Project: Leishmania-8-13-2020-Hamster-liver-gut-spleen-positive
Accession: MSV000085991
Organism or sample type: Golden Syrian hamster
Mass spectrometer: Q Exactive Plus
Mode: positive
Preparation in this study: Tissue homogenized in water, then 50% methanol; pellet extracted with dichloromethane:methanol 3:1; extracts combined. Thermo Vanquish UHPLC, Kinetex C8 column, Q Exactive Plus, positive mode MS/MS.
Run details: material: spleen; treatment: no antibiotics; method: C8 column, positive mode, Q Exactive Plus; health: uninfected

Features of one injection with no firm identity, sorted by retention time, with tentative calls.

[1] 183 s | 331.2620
331.262 [1.000] C22H35O2+ precursor
91.055 [0.565] C7H7+
105.070 [0.410] C8H9+
119.086 [0.271] C9H11+
67.055 [0.254] C5H7+
131.086 [0.221] C10H11+
81.070 [0.216] C6H9+
133.101 [0.189] C10H13+
93.070 [0.145] C7H9+
145.101 [0.133] C11H13+
117.070 [0.128] C9H9+
95.086 [0.127] C7H11+
79.055 [0.110] C6H7+
69.070 [0.108] C5H9+
313.252 [0.094] C22H33O+ (H2O lost)
215.179 [0.088] C16H23+
55.055 [0.081] C4H7+
183.117 [0.079]
107.086 [0.070] C8H11+
83.086 [0.067] C6H11+
121.101 [0.063] C9H13+
109.102 [0.060] C8H13+
169.101 [0.060] C13H13+
203.180 [0.057] C15H23+
141.070 [0.054] C11H9+
159.117 [0.053] C12H15+
57.071 [0.050] C4H9+
147.117 [0.050] C11H15+
189.164 [0.049] C14H21+
211.148 [0.048]
161.132 [0.047] C12H17+
129.070 [0.046] C10H9+
143.086 [0.045] C11H11+
247.169 [0.039] C16H23O2+ (C6H12 lost)
295.241 [0.039] C22H31+ (2 H2O lost)
219.138 [0.038] C14H19O2+
Assignment: C22H35O2+; most likely C22H34O2 as [M+H]+. No structure assigned. (p = 0.80)

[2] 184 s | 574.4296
574.431 [1.000] C31H60NO8+ precursor
89.060 [0.752]
133.086 [0.647]
389.304 [0.507]
529.373 [0.434] C29H53O8+ (C2H7N lost)
71.086 [0.386] C5H11+
88.040 [0.280]
121.065 [0.275] C8H9O+
291.231 [0.273]
177.112 [0.253]
91.055 [0.231] C7H7+
403.231 [0.222]
93.070 [0.202] C7H9+
57.071 [0.199] C4H9+
98.984 [0.186]
67.055 [0.172] C5H7+
81.070 [0.166] C6H9+
79.055 [0.147] C6H7+
165.091 [0.142] C10H13O2+
85.102 [0.141] C6H13+
87.044 [0.133] C4H7O2+
292.234 [0.131]
105.070 [0.127] C8H9+
106.050 [0.126]
184.073 [0.125] C9H12O4+•
247.205 [0.115] C17H27O+
335.259 [0.106]
209.118 [0.102] C12H17O3+
95.086 [0.100] C7H11+
134.089 [0.099]
119.086 [0.094] C9H11+
147.081 [0.091] C10H11O+
69.071 [0.089] C5H9+
90.064 [0.075]
55.055 [0.073] C4H7+
86.097 [0.072]
Assignment: Best ion formula, uncertain: C31H60NO8+. (p = 0.78)

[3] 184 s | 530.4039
530.405 [1.000] C29H56NO7+ precursor
389.306 [0.842]
89.060 [0.676]
485.346 [0.517] C27H49O7+ (C2H7N lost)
133.086 [0.511]
359.206 [0.443] C18H31O7+
103.039 [0.420] C4H7O3+
91.055 [0.394] C7H7+
81.070 [0.339] C6H9+
93.070 [0.328] C7H9+
67.055 [0.312] C5H7+
57.034 [0.305] C3H5O+
121.065 [0.298] C8H9O+
389.266 [0.297]
79.055 [0.290] C6H7+
71.086 [0.286] C5H11+
95.086 [0.257] C7H11+
105.070 [0.238] C8H9+
57.071 [0.230] C4H9+
119.086 [0.200] C9H11+
85.102 [0.199] C6H13+
177.112 [0.195]
291.231 [0.183] C19H31O2+
165.091 [0.171] C10H13O2+
55.055 [0.151] C4H7+
69.070 [0.144] C5H9+
107.086 [0.135] C8H11+
133.101 [0.125] C10H13+
86.097 [0.110]
292.234 [0.107]
109.101 [0.107] C8H13+
72.045 [0.102]
84.081 [0.096]
104.108 [0.095]
121.101 [0.093] C9H13+
203.180 [0.093] C15H23+
Assignment: C29H56NO7+; most likely C29H52O7 as [M+NH4]+. No structure assigned. (p = 0.86).
Possible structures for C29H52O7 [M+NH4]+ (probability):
- CCCCCCCCCCCc1ccc(OCCOCCOCCOCCOCCOCCO)cc1 (in silico) 0.13
- CCCCCCCCCc1ccc(OCCOCCOCCOCCOCCOCCOCC)cc1 0.12
- CCCCCCCCCCCC#CC#CCCOCCOCCOCCOCCOCCOCCO 0.04
- not listed 0.71

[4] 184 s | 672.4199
184.073 [1.000]
86.097 [0.669] C5H12N+
613.346 [0.433] C30H55NaO9P+ (C3H9N lost)
489.354 [0.278] C28H50NaO5+
672.421 [0.273] C33H64NNaO9P+ precursor
146.982 [0.229] C2H5NaO4P+
125.000 [0.205]
67.055 [0.153] C5H7+
109.101 [0.122] C8H13+
71.074 [0.088]
60.081 [0.056] C3H10N+
57.071 [0.056] C4H9+
81.070 [0.050] C6H9+
71.086 [0.049] C5H11+
95.086 [0.046] C7H11+
104.107 [0.033]
70.066 [0.031]
98.984 [0.031]
55.055 [0.024]
85.102 [0.022]
531.363 [0.020]
Assignment: Best ion formula, uncertain: C33H64NNaO9P+. (p = 0.63)

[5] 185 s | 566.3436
425.324 [1.000]
184.073 [0.538] C5H15NO4P+
85.029 [0.449] C4H5O2+
86.097 [0.223] C5H12N+
57.071 [0.206] C4H9+
71.086 [0.163] C5H11+
125.000 [0.111] C2H6O4P+
70.066 [0.105] C4H8N+
81.070 [0.096] C6H9+
95.086 [0.089] C7H11+
85.102 [0.089] C6H13+
57.034 [0.073] C3H5O+
392.292 [0.073] C20H43NO4P+
67.055 [0.053] C5H7+
459.276 [0.051]
159.065 [0.051] C7H11O4+
69.070 [0.050] C5H9+
72.081 [0.048] C4H10N+
83.086 [0.043] C6H11+
109.101 [0.040]
84.081 [0.039]
55.055 [0.039]
97.102 [0.038]
310.310 [0.037]
104.107 [0.035]
341.306 [0.034]
98.985 [0.033]
60.081 [0.032]
294.314 [0.032]
129.102 [0.029]
110.060 [0.025]
71.050 [0.023]
101.024 [0.023]
110.071 [0.020]
Assignment: Ion formula C27H53NO9P+; adduct and structure open. (p = 0.95)

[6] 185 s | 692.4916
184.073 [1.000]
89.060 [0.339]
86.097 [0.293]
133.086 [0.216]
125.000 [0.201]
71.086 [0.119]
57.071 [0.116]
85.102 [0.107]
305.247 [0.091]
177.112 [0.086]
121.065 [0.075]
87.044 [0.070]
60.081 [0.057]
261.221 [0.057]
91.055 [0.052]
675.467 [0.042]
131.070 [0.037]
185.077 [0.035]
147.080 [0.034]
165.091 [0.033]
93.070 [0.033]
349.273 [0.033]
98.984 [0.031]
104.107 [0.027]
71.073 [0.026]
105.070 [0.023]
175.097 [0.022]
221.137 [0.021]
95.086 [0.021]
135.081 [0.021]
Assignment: Low-mass fragments fit 91.055 C7H7+, 89.060 C4H9O2+, 87.044 C4H7O2+, 86.097 C5H12N+, 85.102 C6H13+, 71.086 C5H11+, 60.081 C3H10N+, 57.071 C4H9+.

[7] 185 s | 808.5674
184.073 [1.000] C5H15NO4P+
87.044 [0.614] C4H7O2+
86.097 [0.336] C5H12N+
125.000 [0.215] C2H6O4P+
60.081 [0.063] C3H10N+
71.086 [0.058] C5H11+
71.073 [0.034]
57.071 [0.033]
291.231 [0.033]
98.984 [0.033]
85.102 [0.031]
104.107 [0.029]
89.060 [0.026]
131.070 [0.026]
247.205 [0.025]
650.439 [0.025]
219.122 [0.024]
91.055 [0.024]
121.065 [0.022]
70.066 [0.021]
Assignment: Tentatively CCCCCCCCCCCCCCCC(=O)OCC(COP(=O)([O-])OCC[N+](C)(C)C)OC(=O)CCCCCCCC1OOC(CCCCCCCC)O1 or a related isomer (C42H82NO11P, [M+H]+). (p = 0.52).
Possible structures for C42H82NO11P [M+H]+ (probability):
- CCCCCCCCCCCCCCCC(=O)OCC(COP(=O)([O-])OCC[N+](C)(C)C)OC(=O)CCCCCCCC1OOC(CCCCCCCC)O1 0.33
- not listed 0.67

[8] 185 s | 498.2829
313.273 [1.000] C19H37O3+
88.040 [0.782] C3H6NO2+
106.050 [0.311] C3H8NO3+
98.984 [0.296] H4O4P+
155.010 [0.282] C3H8O5P+
57.071 [0.266] C4H9+
393.240 [0.238] C19H38O6P+
184.073 [0.199] C5H15NO4P+
71.086 [0.196] C5H11+
104.107 [0.193] C5H14NO+
95.086 [0.139] C7H11+
85.102 [0.132] C6H13+
86.097 [0.119] C5H12N+
60.045 [0.106] C2H6NO+
326.268 [0.101]
81.070 [0.094] C6H9+
185.077 [0.075]
83.086 [0.070] C6H11+
109.101 [0.066] C8H13+
67.055 [0.062] C5H7+
125.000 [0.060] C2H6O4P+
173.021 [0.057] C3H10O6P+
105.111 [0.053]
57.034 [0.052] C3H5O+
186.078 [0.052]
69.070 [0.048] C5H9+
483.125 [0.046]
482.117 [0.042]
87.100 [0.040]
55.055 [0.038]
97.102 [0.034]
60.081 [0.034]
481.110 [0.033]
70.029 [0.032]
496.131 [0.031]
239.236 [0.031]
Assignment: A weak lead: LPS 16:0, C22H44NO9P, [M+H]+. (p = 0.61)

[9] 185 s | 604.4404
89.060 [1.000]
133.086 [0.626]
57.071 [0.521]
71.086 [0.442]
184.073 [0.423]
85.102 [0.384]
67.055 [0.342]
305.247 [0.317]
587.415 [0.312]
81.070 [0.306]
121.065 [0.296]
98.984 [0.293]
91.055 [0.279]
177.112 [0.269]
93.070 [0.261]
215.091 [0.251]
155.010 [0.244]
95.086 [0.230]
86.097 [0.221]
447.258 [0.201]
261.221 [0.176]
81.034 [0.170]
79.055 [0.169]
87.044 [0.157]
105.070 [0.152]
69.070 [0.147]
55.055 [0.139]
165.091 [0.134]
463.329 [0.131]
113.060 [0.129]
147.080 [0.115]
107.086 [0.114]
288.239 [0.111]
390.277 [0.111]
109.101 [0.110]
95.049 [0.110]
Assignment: Ranked ion formulas (unconfirmed): C32H62NO9+ (91% of fragment height). If C32H62NO9+: main product ions: 587.415 C32H59O9+, 463.329 C24H47O8+, 447.258 C22H39O9+, 305.247 C20H33O2+, 261.221 C18H29O+, 215.091 C10H15O5+, 165.091 C10H13O2+, 147.080 C10H11O+, 121.065 C8H9O+, 113.060 C6H9O2+, 109.101 C8H13+, 107.086 C8H11+, 105.070 C8H9+, 95.086 C7H11+, 95.049 C6H7O+, 93.070 C7H9+, 91.055 C7H7+, 87.044 C4H7O2+, 85.102 C6H13+, 81.070 C6H9+, 81.034 C5H5O+, 79.055 C6H7+, 71.086 C5H11+, 69.070 C5H9+, 67.055 C5H7+, 57.071 C4H9+, 55.055 C4H7+.

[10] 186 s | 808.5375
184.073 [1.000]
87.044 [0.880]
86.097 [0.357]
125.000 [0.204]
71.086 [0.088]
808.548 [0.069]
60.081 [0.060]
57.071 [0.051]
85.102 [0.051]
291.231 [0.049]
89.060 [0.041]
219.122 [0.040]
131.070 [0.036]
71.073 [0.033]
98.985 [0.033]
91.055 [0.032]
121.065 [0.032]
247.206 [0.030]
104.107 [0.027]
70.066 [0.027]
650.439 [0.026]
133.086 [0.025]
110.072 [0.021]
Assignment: Low-mass fragments fit 87.044 C4H7O2+, 86.097 C5H12N+, 85.102 C6H13+, 71.086 C5H11+, 60.081 C3H10N+, 57.071 C4H9+.

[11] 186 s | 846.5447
184.073 [1.000] C5H15NO4P+
86.097 [0.345] C5H12N+
125.000 [0.233] C2H6O4P+
60.081 [0.063] C3H10N+
846.546 [0.042] C44H81NO12P+ precursor
71.074 [0.042]
104.107 [0.040] C5H14NO+
98.984 [0.039]
828.538 [0.021]
Assignment: A weak lead: PC 36:4;O4, C44H80NO12P, [M+H]+. (p = 0.51)

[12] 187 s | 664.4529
184.073 [1.000] C5H15NO4P+
86.097 [0.312] C5H12N+
125.000 [0.203] C2H6O4P+
664.457 [0.061] C34H67NO9P+ precursor
60.081 [0.060] C3H10N+
71.074 [0.030]
98.984 [0.026]
104.107 [0.021]
Assignment: Probably PC 26:1;O, C34H66NO9P, as [M+H]+. (p = 0.78)

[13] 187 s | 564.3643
173.081 [1.000] C8H13O4+
71.050 [0.694] C4H7O+
99.044 [0.370] C5H7O2+
392.292 [0.365] C20H43NO4P+
129.055 [0.118] C6H9O3+
294.315 [0.112] C20H40N+
81.070 [0.085] C6H9+
57.034 [0.081] C3H5O+
155.010 [0.060] C3H8O5P+
184.073 [0.055] C5H15NO4P+
98.984 [0.049] H4O4P+
69.070 [0.049] C5H9+
67.055 [0.049] C5H7+
55.019 [0.040]
84.081 [0.040]
55.055 [0.039]
95.086 [0.038]
423.352 [0.035]
79.055 [0.035]
86.097 [0.033]
69.034 [0.030]
83.086 [0.029]
57.071 [0.029]
93.070 [0.029]
201.112 [0.028]
124.076 [0.028]
253.047 [0.025]
307.298 [0.025]
71.086 [0.025]
97.102 [0.021]
364.261 [0.021]
70.066 [0.021]
Assignment: Best ion formula, uncertain: C28H55NO8P+.

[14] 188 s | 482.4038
89.060 [1.000]
283.175 [0.794] C12H27O7+
341.304 [0.731]
104.107 [0.602]
133.086 [0.535]
57.071 [0.460] C4H9+
71.086 [0.355] C5H11+
465.379 [0.250] C25H53O7+ (NH3 lost)
177.112 [0.220]
184.073 [0.219]
86.097 [0.199]
85.102 [0.190] C6H13+
62.061 [0.189]
85.029 [0.136] C4H5O2+
125.000 [0.115]
310.309 [0.100]
60.081 [0.083]
95.086 [0.081] C7H11+
69.070 [0.063] C5H9+
98.984 [0.062]
421.271 [0.056]
81.070 [0.053] C6H9+
83.086 [0.051] C6H11+
195.122 [0.046] C8H19O5+
464.313 [0.043]
55.055 [0.042] C4H7+
67.055 [0.041] C5H7+
97.101 [0.041] C7H13+
130.086 [0.037]
239.149 [0.035]
155.011 [0.035]
109.102 [0.034]
57.034 [0.033]
341.270 [0.033]
271.263 [0.032]
107.071 [0.028]
Assignment: Best ion formula, uncertain: C25H56NO7+. (p = 0.84)

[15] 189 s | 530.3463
133.101 [1.000] C10H13+
149.096 [0.233] C10H13O+
189.112 [0.216] C9H17O4+
91.055 [0.196] C7H7+
171.102 [0.164] C9H15O3+
57.071 [0.093] C4H9+
85.065 [0.092] C5H9O+
485.290 [0.077] C29H41O6+ (C2H7N lost)
111.081 [0.075] C7H11O+
153.091 [0.068] C9H13O2+
81.070 [0.067] C6H9+
127.075 [0.066] C7H11O2+
69.071 [0.061] C5H9+
337.200 [0.058] C19H29O5+
389.305 [0.057] C25H41O3+
105.070 [0.056] C8H9+
79.055 [0.055] C6H7+
57.034 [0.051] C3H5O+
67.055 [0.050] C5H7+
93.070 [0.046] C7H9+
103.039 [0.044] C4H7O3+
69.034 [0.042] C4H5O+
85.029 [0.037]
55.055 [0.036]
147.080 [0.036]
95.086 [0.033]
109.065 [0.030]
107.086 [0.027]
389.266 [0.024]
83.050 [0.023]
71.050 [0.021]
Assignment: C31H48NO6+; most likely C31H44O6 as [M+NH4]+. No structure assigned. Likely class: Benzene and substituted derivatives. (p = 0.90)
